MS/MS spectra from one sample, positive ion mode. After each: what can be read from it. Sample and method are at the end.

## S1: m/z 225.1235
{"mz_array": [59.0496, 61.0111, 61.0400, 67.0546, 69.0702, 70.0654, 71.0494, 74.9900, 84.0444, 86.0964, 95.0491, 97.0648, 101.0420, 107.0490, 111.0442, 113.0597, 114.0663, 114.0913, 115.0576, 119.0854, 130.0499, 131.0704, 143.0525, 147.0802, 149.0234, 150.0267, 159.0471, 161.0629, 161.0962, 178.0978, 179.1040, 180.1016, 189.0909, 207.0508, 207.1133, 225.1266], "intensity_array": [115, 273, 60, 222, 114, 55, 502, 72, 215, 104, 589, 71, 222, 63, 63, 999, 175, 195, 267, 75, 249, 104, 763, 82, 683, 203, 89, 183, 131, 250, 56, 64, 59, 141, 61, 115], "annotation": ["C3H7O+", "", "", "C5H7+", "C5H9+", "C4H8N+", "C4H7O+", "", "C4H6NO+", "C5H12N+", "C6H7O+", "C6H9O+", "", "C7H7O+", "C6H7O2+", "C6H9O2+", "", "C6H12NO+", "", "C9H11+", "C5H8NO3+ (loss of C6H9N)", "C6H11O3+ (loss of C5H6N2)", "", "C10H11O+ (loss of CH6N2O2)", "", "", "", "", "", "", "", "", "", "", "C11H15N2O2+ (loss of H2O)", ""]}
What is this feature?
Best ion formula, uncertain: C11H17N2O3+. (p = 0.77). Retention time: 1.9 min.

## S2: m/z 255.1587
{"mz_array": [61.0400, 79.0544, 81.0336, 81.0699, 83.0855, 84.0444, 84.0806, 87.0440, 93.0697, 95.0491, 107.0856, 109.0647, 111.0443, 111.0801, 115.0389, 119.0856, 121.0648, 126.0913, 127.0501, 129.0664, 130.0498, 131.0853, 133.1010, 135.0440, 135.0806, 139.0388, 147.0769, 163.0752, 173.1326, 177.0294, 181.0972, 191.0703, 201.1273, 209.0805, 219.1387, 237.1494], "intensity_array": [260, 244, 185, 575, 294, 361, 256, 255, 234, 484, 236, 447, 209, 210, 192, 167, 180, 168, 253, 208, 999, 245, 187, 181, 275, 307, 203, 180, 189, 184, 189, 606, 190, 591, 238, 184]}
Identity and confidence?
Precursor loses H2O to 237.1494, 2 H2O to 219.1387, 3 H2O to 201.1273. Fragments with one fitting formula: 139.0388 C7H7O3+, 135.0806 C9H11O+, 133.1010 C10H13+, 121.0648 C8H9O+, 119.0856 C9H11+, 115.0389 C5H7O3+, 111.0443 C6H7O2+, 109.0647 C7H9O+, 107.0856 C8H11+, 95.0491 C6H7O+, 93.0697 C7H9+, 87.0440 C4H7O2+, 84.0806 C5H10N+, 83.0855 C6H11+, 81.0699 C6H9+, 81.0336 C5H5O+, 79.0544 C6H7+. Formula: undetermined. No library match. Retention time: 2.2 min.

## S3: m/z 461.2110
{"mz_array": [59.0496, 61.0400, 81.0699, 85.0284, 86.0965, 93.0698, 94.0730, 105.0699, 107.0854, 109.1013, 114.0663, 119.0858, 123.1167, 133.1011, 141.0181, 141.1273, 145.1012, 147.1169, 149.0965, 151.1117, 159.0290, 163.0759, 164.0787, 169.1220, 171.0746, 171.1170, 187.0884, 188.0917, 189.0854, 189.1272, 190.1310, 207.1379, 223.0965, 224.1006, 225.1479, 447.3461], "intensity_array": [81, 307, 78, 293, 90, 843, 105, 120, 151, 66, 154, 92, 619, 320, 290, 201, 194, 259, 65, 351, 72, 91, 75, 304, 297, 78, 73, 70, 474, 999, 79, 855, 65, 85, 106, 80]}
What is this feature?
Fragments with one fitting formula: 171.1170 C13H15+, 151.1117 C10H15O+, 149.0965 C10H13O+, 147.1169 C11H15+, 145.1012 C11H13+, 141.1273 C9H17O+, 133.1011 C10H13+, 123.1167 C9H15+, 119.0858 C9H11+, 109.1013 C8H13+, 107.0854 C8H11+, 105.0699 C8H9+, 93.0698 C7H9+, 86.0965 C5H12N+, 85.0284 C4H5O2+, 81.0699 C6H9+, 59.0496 C3H7O+. Formula: undetermined. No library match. Retention time: 2.2 min.

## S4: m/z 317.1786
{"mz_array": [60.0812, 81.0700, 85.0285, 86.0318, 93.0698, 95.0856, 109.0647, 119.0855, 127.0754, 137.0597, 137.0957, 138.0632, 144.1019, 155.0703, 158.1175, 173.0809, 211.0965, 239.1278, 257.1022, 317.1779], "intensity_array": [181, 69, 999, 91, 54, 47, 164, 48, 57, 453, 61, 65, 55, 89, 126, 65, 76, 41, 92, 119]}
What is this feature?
A weak lead: CAR 8:2;O2, C15H25NO6, [M+H]+. What was isolated is the M+1 isotope of that ion. (p = 0.51). Retention time: 1.9 min.

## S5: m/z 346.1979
{"mz_array": [72.0809, 85.0284, 86.0964, 93.0697, 107.0854, 132.1017, 141.1018, 169.0970, 170.0811, 187.1075, 188.1111, 201.1230, 215.1026], "intensity_array": [477, 79, 189, 142, 41, 74, 100, 52, 56, 999, 43, 105, 149], "annotation": ["C4H10N+", "C4H5O2+", "C5H12N+", "C7H9+", "C8H11+", "C6H14NO2+", "C7H13N2O+", "C8H13N2O2+", "C8H12NO3+", "C8H15N2O3+", "", "C9H17N2O3+", "C9H15N2O4+"]}
Annotation?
Tentatively Asp-Val-Leu, CC(C)CC(NC(=O)C(NC(=O)C(N)CC(=O)O)C(C)C)C(=O)O or a related isomer (C15H27N3O6, [M+H]+). (p = 0.51). Retention time: 2.3 min.

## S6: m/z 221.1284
{"mz_array": [58.0656, 62.0605, 81.0700, 84.0808, 89.9637, 94.0652, 102.0913, 105.0336, 105.0700, 114.9587, 116.9745, 119.0493, 123.1168, 130.0651, 131.9855, 132.0442, 132.9695, 134.9851, 147.0440, 149.9961, 150.9802, 157.0762, 158.0602, 160.9644, 174.9913, 175.0867, 175.9752, 176.1430, 177.1384, 178.9750, 193.0019, 193.1333, 194.0926, 204.1387, 221.1286], "intensity_array": [130, 44, 61, 37, 139, 29, 222, 37, 64, 26, 57, 44, 134, 57, 95, 25, 249, 23, 577, 199, 100, 33, 127, 86, 55, 337, 63, 24, 27, 96, 110, 44, 40, 30, 999], "annotation": ["C3H8N+", "C2H8NO+", "C6H9+", "C5H10N+", "", "C6H8N+", "C5H12NO+", "C7H5O+", "C8H9+", "", "", "C8H7O+", "C9H15+ (loss of C3H2N2O2)", "C9H8N+ (loss of C3H9NO2)", "", "C8H6NO+ (loss of C4H11NO)", "", "", "C9H7O2+ (loss of C3H10N2)", "", "", "C10H9N2+ (loss of C2H8O2)", "C10H8NO+ (loss of C2H9NO)", "", "", "C10H11N2O+ (loss of C2H6O)", "", "", "C11H17N2+ (loss of CO2)", "", "", "C11H17N2O+ (loss of CO)", "", "", "C12H17N2O2+ precursor"]}
Annotation?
Ion C12H17N2O2+, likely [M+H]+ of C12H16N2O2; structure open. (p = 0.74). Retention time: 2.0 min.
Possible structures for C12H16N2O2 [M+H]+ (probability): 0.32 N-(3-aminopropyl)-3-(4-hydroxyphenyl)prop-2-enimidic acid, NCCCNC(=O)C=Cc1ccc(O)cc1; 0.68 none of these

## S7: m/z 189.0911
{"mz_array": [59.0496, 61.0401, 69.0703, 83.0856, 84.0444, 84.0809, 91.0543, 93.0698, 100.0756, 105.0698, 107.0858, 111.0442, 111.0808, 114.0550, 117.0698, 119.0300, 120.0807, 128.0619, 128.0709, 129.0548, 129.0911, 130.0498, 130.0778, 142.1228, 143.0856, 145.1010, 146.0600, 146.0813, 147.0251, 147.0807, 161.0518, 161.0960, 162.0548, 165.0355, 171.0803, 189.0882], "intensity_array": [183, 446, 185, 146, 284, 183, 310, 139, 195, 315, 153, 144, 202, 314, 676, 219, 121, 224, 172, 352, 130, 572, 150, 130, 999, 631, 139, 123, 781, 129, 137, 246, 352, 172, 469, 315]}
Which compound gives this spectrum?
Precursor loses H2O to 171.0803, CO to 161.0960, CO2 to 145.1010, CH2O2 to 143.0856. Fragments with one fitting formula: 145.1010 C11H13+, 143.0856 C11H11+, 142.1228 C8H16NO+, 120.0807 C8H10N+, 117.0698 C9H9+, 111.0808 C7H11O+, 111.0442 C6H7O2+, 107.0858 C8H11+, 105.0698 C8H9+, 93.0698 C7H9+, 91.0543 C7H7+, 84.0809 C5H10N+, 83.0856 C6H11+, 69.0703 C5H9+. Formula: undetermined. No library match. Retention time: 2.1 min.

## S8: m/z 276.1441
{"mz_array": [61.0400, 71.0495, 81.0336, 84.0444, 84.0810, 85.0285, 91.0543, 93.0700, 99.0439, 101.0419, 107.0856, 109.0647, 113.0599, 114.0663, 117.0698, 120.0809, 121.0648, 129.0547, 131.0854, 132.0116, 135.0804, 145.0646, 153.0910, 159.0805, 160.0754, 163.0754, 168.0766, 177.0909, 181.0858, 187.0753, 195.1014, 205.0860, 223.0967, 231.1129, 241.1069, 259.1084], "intensity_array": [272, 105, 261, 124, 101, 306, 283, 155, 108, 141, 107, 135, 126, 200, 274, 481, 102, 144, 206, 117, 424, 139, 176, 519, 278, 567, 139, 538, 999, 298, 161, 564, 909, 204, 803, 109], "annotation": ["", "C4H7O+", "C5H5O+", "C4H6NO+", "C5H10N+", "C4H5O2+", "C7H7+", "C7H9+", "C5H7O2+", "", "C8H11+", "C7H9O+", "C6H9O2+", "", "C9H9+", "C8H10N+", "C8H9O+", "C6H9O3+", "C10H11+", "", "C9H11O+", "C10H9O+", "C9H13O2+", "C11H11O+", "C10H10NO+", "C10H11O2+", "", "C11H13O2+ (loss of CH9NO4)", "C10H13O3+ (loss of C2H9NO3)", "C12H11O2+ (loss of H11NO4)", "C11H15O3+ (loss of CH7NO3)", "C12H13O3+ (loss of H9NO3)", "C12H15O4+ (loss of 2 H2O + NH3)", "", "C12H17O5+ (loss of H2O + NH3)", ""]}
What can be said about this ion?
Best ion formula, uncertain: C12H22NO6+. (p = 0.56). Retention time: 2.1 min.

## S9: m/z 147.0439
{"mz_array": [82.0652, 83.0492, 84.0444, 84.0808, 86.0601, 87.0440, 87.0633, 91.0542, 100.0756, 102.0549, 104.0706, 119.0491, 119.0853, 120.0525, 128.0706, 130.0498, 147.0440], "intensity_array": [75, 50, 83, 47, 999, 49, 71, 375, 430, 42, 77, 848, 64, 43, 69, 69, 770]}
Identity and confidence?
The ion is C9H7O2+. May be an in-source fragment. Retention time: 2.1 min.

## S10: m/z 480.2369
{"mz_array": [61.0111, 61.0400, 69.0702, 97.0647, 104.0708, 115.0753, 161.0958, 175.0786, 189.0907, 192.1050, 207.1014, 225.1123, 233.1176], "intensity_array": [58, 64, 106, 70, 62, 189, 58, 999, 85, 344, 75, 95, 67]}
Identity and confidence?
Fragments with one fitting formula: 115.0753 C6H11O2+, 104.0708 C4H10NO2+, 97.0647 C6H9O+, 69.0702 C5H9+. Formula: undetermined. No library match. Retention time: 1.9 min.

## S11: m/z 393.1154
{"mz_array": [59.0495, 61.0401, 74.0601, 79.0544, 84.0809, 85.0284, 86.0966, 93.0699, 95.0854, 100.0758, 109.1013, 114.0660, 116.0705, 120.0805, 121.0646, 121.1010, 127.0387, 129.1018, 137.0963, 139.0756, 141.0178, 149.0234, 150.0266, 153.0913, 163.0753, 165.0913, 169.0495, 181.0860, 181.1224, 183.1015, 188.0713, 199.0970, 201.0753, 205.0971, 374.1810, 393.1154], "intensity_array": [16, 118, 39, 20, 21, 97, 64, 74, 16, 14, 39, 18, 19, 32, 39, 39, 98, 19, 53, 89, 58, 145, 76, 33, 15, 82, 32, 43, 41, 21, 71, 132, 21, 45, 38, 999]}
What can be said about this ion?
Fragments with one fitting formula: 165.0913 C10H13O2+, 153.0913 C9H13O2+, 139.0756 C8H11O2+, 137.0963 C9H13O+, 121.1010 C9H13+, 120.0805 C8H10N+, 116.0705 C5H10NO2+, 114.0660 C4H8N3O+, 109.1013 C8H13+, 100.0758 C5H10NO+, 95.0854 C7H11+, 93.0699 C7H9+, 86.0966 C5H12N+, 85.0284 C4H5O2+, 84.0809 C5H10N+, 79.0544 C6H7+, 74.0601 C3H8NO+, 59.0495 C3H7O+. Tentative formulas, best first: C14H21N2O11+ 0.09. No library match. Retention time: 2.1 min.

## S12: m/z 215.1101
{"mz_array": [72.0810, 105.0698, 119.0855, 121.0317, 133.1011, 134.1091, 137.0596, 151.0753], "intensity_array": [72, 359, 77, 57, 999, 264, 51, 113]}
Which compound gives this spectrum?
Tentative formulas, best first: C11H19O2S+ 0.50. If C11H19O2S+: assigned ions: 151.0753 C9H11O2+, 137.0596 C8H9O2+, 133.1011 C10H13+, 121.0317 C4H9O2S+, 119.0855 C9H11+, 105.0698 C8H9+. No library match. Retention time: 2.2 min.

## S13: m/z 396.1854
{"mz_array": [57.0339, 61.0400, 74.0603, 81.0700, 85.0286, 86.0965, 93.0699, 97.0647, 100.0755, 101.0597, 105.0699, 107.0854, 114.0659, 120.0809, 121.1011, 125.0961, 129.0545, 136.0755, 137.0598, 139.1116, 141.0183, 141.0910, 142.1226, 143.1068, 147.0655, 149.0961, 167.1067, 169.1336, 182.0811, 185.1170, 187.1441, 203.1281, 215.1385, 220.0969, 221.0772, 283.1275], "intensity_array": [71, 173, 106, 163, 88, 321, 129, 79, 75, 440, 67, 320, 109, 82, 295, 88, 999, 69, 69, 167, 71, 173, 165, 76, 103, 481, 992, 85, 135, 727, 295, 159, 214, 119, 150, 158], "annotation": ["C3H5O+", "", "", "C6H9+", "C4H5O2+", "", "C7H9+", "C6H9O+", "", "C5H9O2+", "C8H9+", "C8H11+", "", "", "C9H13+", "C8H13O+", "C6H9O3+", "", "C8H9O2+", "C9H15O+", "C6H5O4+", "C8H13O2+", "", "C8H15O2+", "C6H11O4+", "C10H13O+", "C10H15O2+", "", "C9H12NO3+", "C10H17O3+", "", "C10H19O4+", "", "", "", ""]}
What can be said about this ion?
Best ion formula, uncertain: C16H30NO10+. (p = 0.60). Retention time: 2.1 min.

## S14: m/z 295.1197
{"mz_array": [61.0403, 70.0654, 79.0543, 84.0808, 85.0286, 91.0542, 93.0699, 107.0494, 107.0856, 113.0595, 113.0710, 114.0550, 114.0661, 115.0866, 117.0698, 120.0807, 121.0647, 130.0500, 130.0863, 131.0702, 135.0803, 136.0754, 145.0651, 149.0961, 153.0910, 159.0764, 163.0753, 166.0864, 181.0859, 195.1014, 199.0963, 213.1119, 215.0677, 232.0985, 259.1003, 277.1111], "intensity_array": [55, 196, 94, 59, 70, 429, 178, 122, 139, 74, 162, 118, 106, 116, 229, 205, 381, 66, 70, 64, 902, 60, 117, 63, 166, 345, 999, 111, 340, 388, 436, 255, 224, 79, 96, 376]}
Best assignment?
Fragments with one fitting formula: 149.0961 C10H13O+, 135.0803 C9H11O+, 131.0702 C6H11O3+, 130.0863 C6H12NO2+, 121.0647 C8H9O+, 120.0807 C8H10N+, 117.0698 C9H9+, 115.0866 C5H11N2O+, 114.0661 C4H8N3O+, 114.0550 C5H8NO2+, 113.0710 C5H9N2O+, 107.0856 C8H11+, 107.0494 C7H7O+, 93.0699 C7H9+, 91.0542 C7H7+, 85.0286 C4H5O2+, 84.0808 C5H10N+, 79.0543 C6H7+, 70.0654 C4H8N+. Formula: undetermined. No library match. Retention time: 2.1 min.

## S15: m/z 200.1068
{"mz_array": [74.0967, 79.0545, 81.0701, 84.0445, 85.0286, 91.0540, 93.0699, 95.0855, 97.1012, 98.9864, 105.0699, 107.0855, 109.1011, 116.9970, 119.0856, 121.0649, 121.0761, 125.0055, 125.0958, 135.0076, 135.0805, 135.0920, 137.0961, 140.0468, 140.1070, 141.0912, 154.0852, 156.0641, 163.0756, 163.0872, 163.1119, 165.0912, 171.0878, 181.0973, 182.1179, 200.1073], "intensity_array": [45, 64, 50, 49, 50, 70, 156, 89, 50, 77, 999, 83, 50, 115, 91, 47, 48, 239, 68, 168, 132, 49, 94, 45, 54, 46, 72, 52, 62, 90, 45, 60, 106, 73, 48, 419], "annotation": ["", "C6H7+", "C6H9+", "C4H6NO+", "", "C7H7+", "C7H9+", "C7H11+", "", "", "C8H9+ (loss of C5H5NO)", "C8H11+ (loss of C5H3NO)", "", "", "C9H11+ (loss of C4H3NO)", "C8H9O+ (loss of C5H5N)", "", "", "", "", "C9H11O+ (loss of C4H3N)", "", "", "", "", "", "", "", "", "", "", "", "", "", "", "C13H14NO+ precursor"]}
What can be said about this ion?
Best ion formula, uncertain: C13H14NO+. (p = 0.84). Retention time: 2.2 min.

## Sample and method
Source: Homo sapiens
Instrument: Q Exactive
Material: urine
Method: C18 RP-UHPLC, positive mode, Q Exactive
Clinical group: no diabetes, overweight
Title: IIN - Seed Urine Data
